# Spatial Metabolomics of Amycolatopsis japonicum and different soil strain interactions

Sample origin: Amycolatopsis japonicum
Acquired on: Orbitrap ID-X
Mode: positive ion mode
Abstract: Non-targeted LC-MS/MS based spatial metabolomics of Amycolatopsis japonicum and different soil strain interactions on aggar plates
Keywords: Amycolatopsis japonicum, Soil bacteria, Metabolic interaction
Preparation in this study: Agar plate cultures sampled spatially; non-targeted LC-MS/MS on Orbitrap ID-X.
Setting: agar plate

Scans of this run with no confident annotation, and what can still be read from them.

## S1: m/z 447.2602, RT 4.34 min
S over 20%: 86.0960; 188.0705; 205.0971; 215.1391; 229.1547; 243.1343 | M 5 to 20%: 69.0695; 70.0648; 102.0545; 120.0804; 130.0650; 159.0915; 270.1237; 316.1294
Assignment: Best ion formula, uncertain: C23H35N4O5+.
Assigned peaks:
- 69.0695 C5H9+
- 70.0648 C4H8N+
- 86.0960 C5H12N+
- 102.0545 C4H8NO2+
- 120.0804 C8H10N+
- 130.0650 C9H8N+
- 159.0915 C10H11N2+
- 188.0705 C11H10NO2+
- 205.0971 C11H13N2O2+
- 215.1391 C10H19N2O3+
- 229.1547 C11H21N2O3+
- 243.1343 C11H19N2O4+
- 270.1237 C15H16N3O2+
- 316.1294 C16H18N3O4+

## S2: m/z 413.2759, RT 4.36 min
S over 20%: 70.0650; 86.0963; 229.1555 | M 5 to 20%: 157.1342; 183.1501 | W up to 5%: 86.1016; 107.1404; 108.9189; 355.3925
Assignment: Likely formula C20H36N4O5 ([M+H]+, ion C20H37N4O5+). A better scan would help confirm this.
Assigned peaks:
- 70.0650 C4H8N+
- 86.0963 C5H12N+
- 157.1342 C8H17N2O+

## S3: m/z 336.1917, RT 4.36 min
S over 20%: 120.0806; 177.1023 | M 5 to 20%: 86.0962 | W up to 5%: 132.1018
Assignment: Likely formula C17H25N3O4 ([M+H]+, ion C17H26N3O4+).
Assigned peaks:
- 86.0962 C5H12N+
- 120.0806 C8H10N+
- 132.1018 C6H14NO2+
- 177.1023 C10H13N2O+
Chance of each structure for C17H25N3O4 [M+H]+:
- 0.20 Gly-Phe-Leu, CC(C)CC(NC(=O)C(Cc1ccccc1)NC(=O)CN)C(=O)O
- 0.06 Gly-Phe-Ile, CCC(C)C(NC(=O)C(Cc1ccccc1)NC(=O)CN)C(=O)O
- 0.03 Phe-Gly-Leu, CC(C)CC(NC(=O)CNC(=O)C(N)Cc1ccccc1)C(=O)O
- 0.71 none of these

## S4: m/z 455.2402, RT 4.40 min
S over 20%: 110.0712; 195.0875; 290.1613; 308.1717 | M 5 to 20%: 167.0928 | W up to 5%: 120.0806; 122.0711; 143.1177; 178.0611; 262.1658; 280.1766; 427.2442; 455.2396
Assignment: Best ion formula, uncertain: C23H31N6O4+.
Assigned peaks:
- 110.0712 C5H8N3+
- 167.0928 C7H11N4O+
- 195.0875 C8H11N4O2+
- 262.1658 C13H20N5O+
- 280.1766 C13H22N5O2+
- 290.1613 C14H20N5O2+
- 308.1717 C14H22N5O3+
- 455.2396 C23H31N6O4+ (precursor)

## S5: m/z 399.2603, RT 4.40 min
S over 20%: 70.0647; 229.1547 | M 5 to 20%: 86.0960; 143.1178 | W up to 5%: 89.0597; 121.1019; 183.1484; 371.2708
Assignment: Tentatively CCC(C)C(NC(=O)C1CCCN1C(=O)C(NC(=O)C(C)N)C(C)C)C(=O)O or a related isomer (C19H34N4O5, [M+H]+).
Assigned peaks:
- 70.0647 C4H8N+
- 86.0960 C5H12N+
- 143.1178 C7H15N2O+
- 229.1547 C11H21N2O3+
Chance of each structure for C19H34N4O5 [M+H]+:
- 0.36 CCC(C)C(NC(=O)C1CCCN1C(=O)C(NC(=O)C(C)N)C(C)C)C(=O)O
- 0.03 CC(C)CC(NC(=O)C1CCCN1C(=O)C(NC(=O)C(C)N)C(C)C)C(=O)O (in silico)
- 0.61 none of these

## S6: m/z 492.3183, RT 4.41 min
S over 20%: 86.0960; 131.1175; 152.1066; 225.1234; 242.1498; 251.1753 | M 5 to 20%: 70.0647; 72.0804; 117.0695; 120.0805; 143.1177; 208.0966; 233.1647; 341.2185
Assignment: Tentative formulas, best first: C25H42N5O5+ 0.17. Small ions: 152.1066 C9H14NO+, 143.1177 C7H15N2O+, 131.1175 C6H15N2O+, 120.0805 C8H10N+, 117.0695 C9H9+, 86.0960 C5H12N+, 72.0804 C4H10N+, 70.0647 C4H8N+.

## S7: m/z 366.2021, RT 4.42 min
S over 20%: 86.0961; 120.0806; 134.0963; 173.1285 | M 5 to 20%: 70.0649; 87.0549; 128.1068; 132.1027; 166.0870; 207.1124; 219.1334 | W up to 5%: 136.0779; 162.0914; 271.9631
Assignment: Tentatively Ser-Leu-Phe, CC(C)CC(NC(=O)C(N)CO)C(=O)NC(Cc1ccccc1)C(=O)O or a related isomer (C18H27N3O5, [M+H]+). Likely class: Polypeptides.
Assigned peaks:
- 70.0649 C4H8N+
- 86.0961 C5H12N+
- 87.0549 C3H7N2O+
- 120.0806 C8H10N+
- 128.1068 C7H14NO+
- 134.0963 C9H12N+
- 162.0914 C10H12NO+
- 166.0870 C9H12NO2+
- 173.1285 C8H17N2O2+
- 207.1124 C11H15N2O2+
- 219.1334 C9H19N2O4+
Chance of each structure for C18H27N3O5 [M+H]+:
- 0.26 Ser-Leu-Phe, CC(C)CC(NC(=O)C(N)CO)C(=O)NC(Cc1ccccc1)C(=O)O
- 0.07 Ser-Ile-Phe, CCC(C)C(NC(=O)C(N)CO)C(=O)NC(Cc1ccccc1)C(=O)O
- 0.67 none of these

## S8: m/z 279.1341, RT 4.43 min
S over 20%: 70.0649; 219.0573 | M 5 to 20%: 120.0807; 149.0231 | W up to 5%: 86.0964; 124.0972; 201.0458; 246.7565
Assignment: Tentatively prolyltyrosine, O=C(O)C(Cc1ccc(O)cc1)NC(=O)C1CCCN1 or a related isomer (C14H18N2O4, [M+H]+).
Assigned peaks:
- 70.0649 C4H8N+
- 120.0807 C8H10N+
- 149.0231 C8H5O3+
Chance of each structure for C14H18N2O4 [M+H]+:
- 0.30 prolyltyrosine, O=C(O)C(Cc1ccc(O)cc1)NC(=O)C1CCCN1
- 0.03 O=CN(C1CCCN1)C(Cc1ccc(O)cc1)C(=O)O
- 0.67 none of these

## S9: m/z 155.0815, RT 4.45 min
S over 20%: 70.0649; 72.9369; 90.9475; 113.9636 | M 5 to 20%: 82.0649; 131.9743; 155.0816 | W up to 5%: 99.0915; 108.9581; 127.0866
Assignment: Best ion formula, uncertain: C7H11N2O2+. Much of the strong signal is not assigned to this ion.

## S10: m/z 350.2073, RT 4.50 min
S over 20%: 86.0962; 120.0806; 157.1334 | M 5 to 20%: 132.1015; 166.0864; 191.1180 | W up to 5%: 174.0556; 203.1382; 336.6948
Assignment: Tentatively Ala-Phe-Ile, CCC(C)C(NC(=O)C(Cc1ccccc1)NC(=O)C(C)N)C(=O)O or a related isomer (C18H27N3O4, [M+H]+).
Assigned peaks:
- 86.0962 C5H12N+
- 120.0806 C8H10N+
- 132.1015 C6H14NO2+
- 157.1334 C8H17N2O+
- 166.0864 C9H12NO2+
- 191.1180 C11H15N2O+
- 203.1382 C9H19N2O3+
Chance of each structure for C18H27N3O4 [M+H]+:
- 0.16 Ala-Phe-Leu, CC(C)CC(NC(=O)C(Cc1ccccc1)NC(=O)C(C)N)C(=O)O
- 0.12 Ala-Phe-Ile, CCC(C)C(NC(=O)C(Cc1ccccc1)NC(=O)C(C)N)C(=O)O
- 0.72 none of these

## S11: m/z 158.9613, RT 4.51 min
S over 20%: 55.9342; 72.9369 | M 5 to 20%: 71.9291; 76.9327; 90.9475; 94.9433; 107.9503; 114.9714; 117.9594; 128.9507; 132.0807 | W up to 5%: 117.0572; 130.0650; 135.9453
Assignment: Reads as inorganic or metal-containing ion.

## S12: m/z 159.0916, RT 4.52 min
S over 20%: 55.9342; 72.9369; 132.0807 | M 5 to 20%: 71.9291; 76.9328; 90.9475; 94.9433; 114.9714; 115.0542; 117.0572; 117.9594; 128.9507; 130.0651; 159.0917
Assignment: Best ion formula, uncertain: C10H11N2+. A better scan would help confirm this. Much of the strong signal is not assigned to this ion.

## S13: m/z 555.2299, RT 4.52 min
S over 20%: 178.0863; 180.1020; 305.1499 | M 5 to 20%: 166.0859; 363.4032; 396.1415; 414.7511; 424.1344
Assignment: Tentative formulas, best first: C24H35N4O11+ 0.11.

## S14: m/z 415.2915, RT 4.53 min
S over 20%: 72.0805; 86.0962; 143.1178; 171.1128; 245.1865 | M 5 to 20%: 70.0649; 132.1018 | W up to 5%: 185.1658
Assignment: Tentatively CC(C)CC(NC(=O)C(CC(C)C)NC(=O)C(NC(=O)C(C)N)C(C)C)C(=O)O or a related isomer (C20H38N4O5, [M+H]+). Likely class: Polypeptides.
Assigned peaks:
- 70.0649 C4H8N+
- 72.0805 C4H10N+
- 86.0962 C5H12N+
- 132.1018 C6H14NO2+
- 143.1178 C7H15N2O+
- 171.1128 C8H15N2O2+
- 245.1865 C12H25N2O3+

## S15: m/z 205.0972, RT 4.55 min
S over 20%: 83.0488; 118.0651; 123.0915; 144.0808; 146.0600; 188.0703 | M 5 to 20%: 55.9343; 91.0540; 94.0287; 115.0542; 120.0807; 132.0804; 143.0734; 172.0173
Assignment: Likely formula C11H12N2O2 ([M+H]+, ion C11H13N2O2+). Likely class: Indoles and derivatives.
Assigned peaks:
- 83.0488 C5H7O+
- 91.0540 C7H7+
- 94.0287 C5H4NO+
- 115.0542 C9H7+ (C2H6N2O2 lost)
- 118.0651 C8H8N+ (C3H5NO2 lost)
- 120.0807 C8H10N+ (C3H3NO2 lost)
- 123.0915 C7H11N2+ (C4H2O2 lost)
- 132.0804 C9H10N+ (C2H3NO2 lost)
- 144.0808 C10H10N+ (CH3NO2 lost)
- 146.0600 C9H8NO+ (C2H5NO lost)
- 188.0703 C11H10NO2+ (NH3 lost)
Chance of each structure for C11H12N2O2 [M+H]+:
- 0.30 Tryptophan, NC(Cc1c[nH]c2ccccc12)C(=O)O
- 0.70 none of these

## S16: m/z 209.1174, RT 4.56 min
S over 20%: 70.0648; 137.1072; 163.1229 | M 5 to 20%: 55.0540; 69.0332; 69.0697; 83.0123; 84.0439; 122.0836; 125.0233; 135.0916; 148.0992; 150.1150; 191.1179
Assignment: Small ions: 163.1229 C10H15N2+, 137.1072 C8H13N2+, 135.0916 C8H11N2+, 125.0233 C6H5O3+, 83.0123 C4H3O2+, 70.0648 C4H8N+, 69.0697 C5H9+, 69.0332 C4H5O+, 55.0540 C4H7+.

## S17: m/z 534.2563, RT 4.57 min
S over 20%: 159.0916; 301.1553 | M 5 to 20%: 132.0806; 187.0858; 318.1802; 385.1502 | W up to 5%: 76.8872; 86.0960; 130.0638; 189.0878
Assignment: Tentative formulas, best first: C25H36N5O8+ 0.14. Small ions: 159.0916 C10H11N2+, 132.0806 C9H10N+.

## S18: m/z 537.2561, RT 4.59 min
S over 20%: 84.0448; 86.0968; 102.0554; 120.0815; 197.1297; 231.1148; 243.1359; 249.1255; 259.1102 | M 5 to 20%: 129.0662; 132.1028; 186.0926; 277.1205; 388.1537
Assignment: Likely formula C25H36N4O9 ([M+H]+, ion C25H37N4O9+). Likely class: Polypeptides.
Assigned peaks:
- 84.0448 C4H6NO+
- 86.0968 C5H12N+
- 102.0554 C4H8NO2+
- 120.0815 C8H10N+
- 129.0662 C5H9N2O2+
- 243.1359 C14H17N3O+•
- 249.1255 C16H15N3+•
- 259.1102 C17H13N3+•
- 277.1205 C17H15N3O+•
- 388.1537 C24H22NO4+
Chance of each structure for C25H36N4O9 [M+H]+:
- 0.11 CCC(C)C(NC(=O)C(CCC(=O)O)NC(=O)C(CCC(=O)O)NC(=O)C(N)Cc1ccccc1)C(=O)O
- 0.05 CC(C)CC(NC(=O)C(CCC(=O)O)NC(=O)C(Cc1ccccc1)NC(=O)C(N)CCC(=O)O)C(=O)O (in silico)
- 0.03 CCC(C)C(NC(=O)C(CCC(=O)O)NC(=O)C(Cc1ccccc1)NC(=O)C(N)CCC(=O)O)C(=O)O (in silico)
- 0.03 CC(C)CC(NC(=O)C(CCC(=O)O)NC(=O)C(CCC(=O)O)NC(=O)C(N)Cc1ccccc1)C(=O)O (in silico)
- 0.78 none of these

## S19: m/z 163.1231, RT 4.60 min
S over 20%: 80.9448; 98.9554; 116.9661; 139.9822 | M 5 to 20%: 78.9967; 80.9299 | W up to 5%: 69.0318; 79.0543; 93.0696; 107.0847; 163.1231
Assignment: Ion formula C10H15N2+; adduct and structure open. Possibly formed in the source. Much of the strong signal is not assigned to this ion.

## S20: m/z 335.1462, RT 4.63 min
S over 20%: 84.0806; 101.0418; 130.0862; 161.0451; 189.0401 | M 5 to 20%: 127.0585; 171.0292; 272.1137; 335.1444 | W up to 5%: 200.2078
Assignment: [M+H]+ of C14H26N2O3S2, probably Lipoyllysine, NC(CCCCNC(=O)CCCCC1CCSS1)C(=O)O. Likely class: Dithiolanes.
Assigned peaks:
- 84.0806 C5H10N+
- 101.0418 C5H9S+
- 130.0862 C6H12NO2+ (piece *CCCCC(N)C(=O)O)
- 161.0451 C7H13S2+ (piece *CCCCC1CCSS1)
- 171.0292 C8H11S2+
- 189.0401 C8H13OS2+ (piece *C(=O)CCCCC1CCSS1)
- 272.1137 C13H22NOS2+ (CH5NO2 lost)
- 335.1444 C14H27N2O3S2+ (precursor)
Chance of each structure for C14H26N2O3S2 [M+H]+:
- 0.72 Lipoyllysine, NC(CCCCNC(=O)CCCCC1CCSS1)C(=O)O
- 0.04 6-amino-2-[5-(dithiolan-3-yl)pentanoylamino]hexanoic acid, NCCCCC(NC(=O)CCCCC1CCSS1)C(=O)O
- 0.24 none of these

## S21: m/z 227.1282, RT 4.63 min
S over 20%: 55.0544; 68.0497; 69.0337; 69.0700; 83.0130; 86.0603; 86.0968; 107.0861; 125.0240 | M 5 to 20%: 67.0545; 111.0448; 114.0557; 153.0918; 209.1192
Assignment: Small ions: 86.0968 C5H12N+, 83.0130 C4H3O2+, 69.0700 C5H9+, 69.0337 C4H5O+, 68.0497 C4H6N+, 67.0545 C5H7+, 55.0544 C4H7+.

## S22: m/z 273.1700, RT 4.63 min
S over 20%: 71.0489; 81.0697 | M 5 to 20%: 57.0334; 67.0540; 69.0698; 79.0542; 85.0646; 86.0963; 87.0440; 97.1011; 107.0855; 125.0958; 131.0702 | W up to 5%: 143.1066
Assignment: Likely formula C14H24O5 ([M+H]+, ion C14H25O5+).
Assigned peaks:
- 57.0334 C3H5O+
- 67.0540 C5H7+
- 69.0698 C5H9+
- 71.0489 C4H7O+
- 79.0542 C6H7+
- 81.0697 C6H9+
- 85.0646 C5H9O+
- 87.0440 C4H7O2+
- 97.1011 C7H13+
- 107.0855 C8H11+
- 125.0958 C8H13O+
- 131.0702 C6H11O3+
- 143.1066 C8H15O2+
Chance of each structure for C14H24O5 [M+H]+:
- 0.50 CC(=O)C=CCCC(C)OC1OC(C)C(O)CC1O
- 0.04 CC12CC(O)C(C3OCCCC3O)OC1CCCO2
- 0.46 none of these

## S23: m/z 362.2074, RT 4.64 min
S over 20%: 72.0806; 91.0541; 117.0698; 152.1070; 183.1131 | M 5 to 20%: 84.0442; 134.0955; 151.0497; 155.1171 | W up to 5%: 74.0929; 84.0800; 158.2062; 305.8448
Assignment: Likely formula C19H27N3O4 ([M+H]+, ion C19H28N3O4+). Likely class: Carboxylic acids and derivatives.
Assigned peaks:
- 72.0806 C4H10N+
- 84.0442 C4H6NO+
- 91.0541 C7H7+
- 117.0698 C9H9+
- 134.0955 C9H12N+
- 151.0497 C7H7N2O2+
- 152.1070 C9H14NO+
- 155.1171 C8H15N2O+
- 183.1131 C9H15N2O2+

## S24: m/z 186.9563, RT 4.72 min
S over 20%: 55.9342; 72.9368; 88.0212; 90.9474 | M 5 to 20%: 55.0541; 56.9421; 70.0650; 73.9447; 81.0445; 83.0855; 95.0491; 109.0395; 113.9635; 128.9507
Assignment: Reads as inorganic or metal-containing ion.

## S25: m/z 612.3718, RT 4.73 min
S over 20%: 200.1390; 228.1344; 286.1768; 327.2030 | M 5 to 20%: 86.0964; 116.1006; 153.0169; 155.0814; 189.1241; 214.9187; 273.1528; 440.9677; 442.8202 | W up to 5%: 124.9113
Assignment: Best ion formula, uncertain: C28H50N7O8+.
Assigned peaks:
- 86.0964 C5H12N+
- 155.0814 C7H11N2O2+
- 200.1390 C9H18N3O2+
- 228.1344 C10H18N3O3+
- 286.1768 C14H20N7+
- 327.2030 C15H27N4O4+
Chance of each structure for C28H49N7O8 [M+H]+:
- 0.13 CCC(C)C(NC(=O)C(N)CC(N)=O)C(=O)NC(C(=O)NC(C)C(=O)N1CCCC1C(=O)NC(C(=O)O)C(C)C)C(C)C (in silico)
- 0.87 none of these

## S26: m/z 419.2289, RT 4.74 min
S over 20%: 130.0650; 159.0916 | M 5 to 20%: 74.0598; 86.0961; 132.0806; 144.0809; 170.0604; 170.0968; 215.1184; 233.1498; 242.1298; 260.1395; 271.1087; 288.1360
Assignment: Tentatively CC(C)CC(NC(=O)C(NC(=O)C(N)Cc1c[nH]c2ccccc12)C(C)O)C(=O)O or a related isomer (C21H30N4O5, [M+H]+).
Assigned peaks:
- 74.0598 C3H8NO+
- 86.0961 C5H12N+
- 130.0650 C9H8N+
- 132.0806 C9H10N+
- 144.0809 C10H10N+
- 159.0916 C10H11N2+
- 170.0604 C11H8NO+
- 170.0968 C12H12N+
- 215.1184 C13H15N2O+
- 233.1498 C10H21N2O4+
- 260.1395 C14H18N3O2+
Chance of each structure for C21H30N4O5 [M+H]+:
- 0.36 CC(C)CC(NC(=O)C(NC(=O)C(N)Cc1c[nH]c2ccccc12)C(C)O)C(=O)O
- 0.07 CCC(C)C(NC(=O)C(NC(=O)C(N)Cc1c[nH]c2ccccc12)C(C)O)C(=O)O
- 0.57 none of these

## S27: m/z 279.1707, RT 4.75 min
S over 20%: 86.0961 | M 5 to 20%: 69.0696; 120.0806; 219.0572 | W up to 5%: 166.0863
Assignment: [M+H]+ of C15H22N2O3; probably H-Leu-Phe-OH, CC(C)CC(N)C(=O)NC(Cc1ccccc1)C(=O)O or a near isomer. Likely class: Carboxylic acids and derivatives.
Assigned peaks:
- 69.0696 C5H9+
- 86.0961 C5H12N+
- 120.0806 C8H10N+
Chance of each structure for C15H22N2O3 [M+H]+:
- 0.26 H-Leu-Phe-OH, CC(C)CC(N)C(=O)NC(Cc1ccccc1)C(=O)O
- 0.06 H-Ile-Phe, CCC(C)C(N)C(=O)NC(Cc1ccccc1)C(=O)O
- 0.68 none of these

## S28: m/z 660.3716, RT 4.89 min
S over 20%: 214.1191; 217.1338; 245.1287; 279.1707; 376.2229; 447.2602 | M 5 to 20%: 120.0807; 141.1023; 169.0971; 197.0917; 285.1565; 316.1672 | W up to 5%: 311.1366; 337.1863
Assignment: Small ions: 169.0971 C8H13N2O2+, 141.1023 C7H13N2O+, 120.0807 C8H10N+.

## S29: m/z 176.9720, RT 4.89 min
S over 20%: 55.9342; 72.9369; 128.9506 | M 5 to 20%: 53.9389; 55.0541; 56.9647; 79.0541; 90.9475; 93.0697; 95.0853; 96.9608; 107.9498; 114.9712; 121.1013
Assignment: Reads as inorganic or metal-containing ion.
